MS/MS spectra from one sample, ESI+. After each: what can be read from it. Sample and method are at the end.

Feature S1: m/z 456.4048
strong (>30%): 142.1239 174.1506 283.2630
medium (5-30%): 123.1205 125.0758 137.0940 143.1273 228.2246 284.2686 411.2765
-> Best ion formula, uncertain: C27H54NO4+. Much of the strong signal is not assigned to this ion. RT = 612 s

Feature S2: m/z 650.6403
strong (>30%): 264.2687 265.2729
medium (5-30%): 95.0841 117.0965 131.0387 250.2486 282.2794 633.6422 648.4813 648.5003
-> Tentatively the lipid Cer 42:1;O2 (C42H83NO3, [M+H]+). RT = 612 s.
Peak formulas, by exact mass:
- m/z 264.2687 C18H34N+
- m/z 282.2794 C18H36NO+

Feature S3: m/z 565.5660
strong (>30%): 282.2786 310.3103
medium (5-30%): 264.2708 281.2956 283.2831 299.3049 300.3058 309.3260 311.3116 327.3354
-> Likely N-[2-(hexadecanoylamino)ethyl]octadecanamide, CCCCCCCCCCCCCCCCCC(=O)NCCNC(=O)CCCCCCCCCCCCCCC or a close isomer (C36H72N2O2, [M+H]+). RT = 616 s.
Possible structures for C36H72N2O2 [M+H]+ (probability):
- 0.71 N-[2-(hexadecanoylamino)ethyl]octadecanamide, CCCCCCCCCCCCCCCCCC(=O)NCCNC(=O)CCCCCCCCCCCCCCC
- 0.29 none of these
Peak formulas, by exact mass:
- m/z 264.2708 C18H34N+
- m/z 281.2956 C18H37N2+
- m/z 282.2786 C18H36NO+
- m/z 299.3049 C18H39N2O+
- m/z 309.3260 C20H41N2+
- m/z 310.3103 C20H40NO+
- m/z 327.3354 C20H43N2O+

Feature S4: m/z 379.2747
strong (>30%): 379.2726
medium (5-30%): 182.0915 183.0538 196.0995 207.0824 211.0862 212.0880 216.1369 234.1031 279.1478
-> Best ion formula, uncertain: C25H35N2O+. RT = 625 s

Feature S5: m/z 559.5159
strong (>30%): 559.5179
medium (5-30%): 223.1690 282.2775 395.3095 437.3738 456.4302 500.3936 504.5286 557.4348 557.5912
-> Best ion formula, uncertain: C34H68N2NaO2+. This ion alone may not settle the call. RT = 625 s

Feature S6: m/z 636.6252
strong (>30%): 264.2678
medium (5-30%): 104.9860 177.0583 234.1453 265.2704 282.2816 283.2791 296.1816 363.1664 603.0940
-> Tentatively the lipid Cer 41:1;O2 (C41H81NO3, [M+H]+). Much of the strong signal is not assigned to this ion. RT = 628 s

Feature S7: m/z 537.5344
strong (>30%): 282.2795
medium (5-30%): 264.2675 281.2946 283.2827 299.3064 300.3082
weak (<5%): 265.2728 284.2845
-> Tentatively N-[2-(hexadecanoylamino)ethyl]hexadecanamide, CCCCCCCCCCCCCCCC(=O)NCCNC(=O)CCCCCCCCCCCCCCC or a related isomer (C34H68N2O2, [M+H]+). Class: Fatty Acyls. RT = 630 s.
Possible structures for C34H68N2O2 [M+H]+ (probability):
- 0.67 N-[2-(hexadecanoylamino)ethyl]hexadecanamide, CCCCCCCCCCCCCCCC(=O)NCCNC(=O)CCCCCCCCCCCCCCC
- 0.33 none of these
Peak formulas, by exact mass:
- m/z 264.2675 C18H34N+
- m/z 281.2946 C18H37N2+
- m/z 282.2795 C18H36NO+
- m/z 299.3064 C18H39N2O+

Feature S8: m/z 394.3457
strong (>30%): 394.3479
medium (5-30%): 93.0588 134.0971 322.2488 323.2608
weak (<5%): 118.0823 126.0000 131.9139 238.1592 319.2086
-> Tentatively DODPA, CC(C)(C)CC(C)(C)c1ccc(Nc2ccc(C(C)(C)CC(C)(C)C)cc2)cc1 or a related isomer (C28H43N, [M+H]+). RT = 632 s

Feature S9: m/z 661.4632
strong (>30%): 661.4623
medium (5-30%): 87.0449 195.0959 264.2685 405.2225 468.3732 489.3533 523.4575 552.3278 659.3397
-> Best ion formula, uncertain: C37H66NaO8+. This spectrum alone may not be enough to confirm it. RT = 632 s

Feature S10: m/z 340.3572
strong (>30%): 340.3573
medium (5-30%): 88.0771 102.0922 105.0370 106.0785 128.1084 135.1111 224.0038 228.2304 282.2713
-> Best ion formula, uncertain: C22H46NO+. RT = 642 s

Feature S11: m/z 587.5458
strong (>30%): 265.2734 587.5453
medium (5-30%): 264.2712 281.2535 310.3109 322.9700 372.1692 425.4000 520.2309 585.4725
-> Best ion formula, uncertain: C36H72N2NaO2+. This ion alone may not settle the call. RT = 646 s

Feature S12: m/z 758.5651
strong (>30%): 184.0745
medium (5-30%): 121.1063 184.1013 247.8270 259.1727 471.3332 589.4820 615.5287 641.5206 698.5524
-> Ion C42H81NO8P+, likely [M+H]+ of C42H80NO8P; structure open. Class: Glycerophospholipids. RT = 651 s.
Peak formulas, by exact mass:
- m/z 589.4820 C37H65O5+ loss of C5H16NO3P
- m/z 698.5524 C40H77NO6P+ loss of C2H4O2

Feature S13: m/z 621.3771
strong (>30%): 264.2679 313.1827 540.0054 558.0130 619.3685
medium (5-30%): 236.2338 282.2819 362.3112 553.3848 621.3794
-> No confident match or formula. RT = 656 s

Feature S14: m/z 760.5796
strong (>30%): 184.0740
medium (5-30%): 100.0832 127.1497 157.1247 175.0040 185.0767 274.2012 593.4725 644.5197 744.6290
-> Ion C42H83NO8P+, likely [M+H]+ of C42H82NO8P; structure open. This scan alone may not settle the call. RT = 659 s.
Peak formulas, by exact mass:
- m/z 184.0740 C5H15NO4P+
- m/z 274.2012 C14H28NO4+

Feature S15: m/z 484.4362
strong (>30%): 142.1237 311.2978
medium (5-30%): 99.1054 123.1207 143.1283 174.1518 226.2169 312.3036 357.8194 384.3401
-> Best ion formula, uncertain: C29H58NO4+. RT = 662 s.
Peak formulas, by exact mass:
- m/z 142.1237 C8H16NO+
- m/z 226.2169 C14H28NO+

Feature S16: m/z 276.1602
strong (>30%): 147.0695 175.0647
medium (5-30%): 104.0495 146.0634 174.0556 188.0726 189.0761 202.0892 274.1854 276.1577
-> Ion formula C16H22NO3+; adduct and structure open. This scan alone may not settle the call. Much of the strong signal is not assigned to this ion. RT = 663 s

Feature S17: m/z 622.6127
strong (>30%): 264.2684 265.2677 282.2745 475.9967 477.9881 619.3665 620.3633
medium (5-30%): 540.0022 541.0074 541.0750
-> Ion C40H80NO3+, likely [M+H]+ of C40H79NO3; structure open. RT = 668 s

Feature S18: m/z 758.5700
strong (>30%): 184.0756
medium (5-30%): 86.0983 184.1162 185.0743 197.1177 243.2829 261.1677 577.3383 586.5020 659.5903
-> Best ion formula, uncertain: C42H81NO8P+. Class: Glycerophospholipids. RT = 676 s.
Peak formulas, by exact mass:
- m/z 184.0756 C12H10NO+
- m/z 197.1177 C11H17O3+
- m/z 261.1677 C13H25O5+

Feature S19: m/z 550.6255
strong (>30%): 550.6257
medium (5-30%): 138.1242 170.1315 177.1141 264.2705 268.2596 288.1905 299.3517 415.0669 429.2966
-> Best ion formula, uncertain: C38H80N+. This scan alone may not settle the call. RT = 682 s

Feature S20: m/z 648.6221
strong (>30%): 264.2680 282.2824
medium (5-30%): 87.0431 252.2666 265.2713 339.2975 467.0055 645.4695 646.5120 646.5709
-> Low-mass fragments fit 87.0431 C4H7O2+. RT = 691 s

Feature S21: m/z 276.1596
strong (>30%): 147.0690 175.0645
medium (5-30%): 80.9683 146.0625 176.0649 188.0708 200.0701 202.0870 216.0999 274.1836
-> Ion C16H22NO3+, likely [M+H]+ of C16H21NO3; structure open. RT = 693 s

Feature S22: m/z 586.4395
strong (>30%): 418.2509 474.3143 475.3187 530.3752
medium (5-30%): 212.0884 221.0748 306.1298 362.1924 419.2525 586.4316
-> Best ion formula, uncertain: C38H56N3O2+. This scan alone may not settle the call. RT = 703 s.
Peak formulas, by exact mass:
- m/z 306.1298 C23H16N+
- m/z 418.2509 C26H32N3O2+ loss of C12H24
- m/z 474.3143 C30H40N3O2+ loss of C8H16
- m/z 530.3752 C34H48N3O2+ loss of C4H8
- m/z 586.4316 C38H56N3O2+ precursor

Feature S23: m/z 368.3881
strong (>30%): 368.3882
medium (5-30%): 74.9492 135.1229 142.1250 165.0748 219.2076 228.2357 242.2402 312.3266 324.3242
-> Best ion formula, uncertain: C24H50NO+. This scan alone may not settle the call. RT = 705 s

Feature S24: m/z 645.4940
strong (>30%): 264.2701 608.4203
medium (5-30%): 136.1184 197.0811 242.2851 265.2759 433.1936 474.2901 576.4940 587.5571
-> Best ion formula, uncertain: C35H70N2O6P+. This scan alone may not settle the call. Much of the strong signal is not assigned to this ion. RT = 705 s

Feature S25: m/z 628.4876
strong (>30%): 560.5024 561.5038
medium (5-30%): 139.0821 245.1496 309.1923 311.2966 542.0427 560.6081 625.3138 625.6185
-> Not annotated. RT = 751 s

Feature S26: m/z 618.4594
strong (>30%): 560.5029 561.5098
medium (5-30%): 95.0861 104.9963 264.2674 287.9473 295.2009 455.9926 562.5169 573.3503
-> Low-mass fragments fit 95.0861 C7H11+. RT = 755 s

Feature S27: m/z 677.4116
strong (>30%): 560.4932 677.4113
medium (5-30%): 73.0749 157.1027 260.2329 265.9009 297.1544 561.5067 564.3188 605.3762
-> Low-mass fragments fit 73.0749 C3H9N2+. RT = 757 s

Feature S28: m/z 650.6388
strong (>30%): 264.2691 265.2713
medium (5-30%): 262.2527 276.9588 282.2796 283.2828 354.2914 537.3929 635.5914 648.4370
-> Ion formula C42H84NO3+; adduct and structure open. This scan alone may not settle the call. RT = 761 s.
Peak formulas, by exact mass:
- m/z 262.2527 C18H32N+
- m/z 264.2691 C18H34N+
- m/z 282.2796 C18H36NO+

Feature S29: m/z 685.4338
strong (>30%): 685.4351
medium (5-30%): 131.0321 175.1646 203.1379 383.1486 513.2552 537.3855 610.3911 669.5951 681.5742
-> Ion formula C42H63NaO4P+; adduct and structure open. This ion alone may not settle the call. RT = 768 s

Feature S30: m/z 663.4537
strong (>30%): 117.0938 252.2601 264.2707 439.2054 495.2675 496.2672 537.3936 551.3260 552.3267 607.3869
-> Tentatively Tris(2,4-di-tert-butylphenyl)phosphate, CC(C)(C)c1ccc(OP(=O)(Oc2ccc(C(C)(C)C)cc2C(C)(C)C)Oc2ccc(C(C)(C)C)cc2C(C)(C)C)c(C(C)(C)C)c1 or a related isomer (C42H63O4P, [M+H]+). Much of the strong signal is not assigned to this ion. RT = 768 s

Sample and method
Organism listed for the study: Homo sapiens
Mass spectrometer: maXis
Preparation in this study: Isolates cultured in artificial sputum medium in multiwell plates, extracted and analysed by LC-MS/MS on a maXis qTOF.
Medium: artificial sputum medium
Material: culture
Data set: CF Strains ASM Media
MassIVE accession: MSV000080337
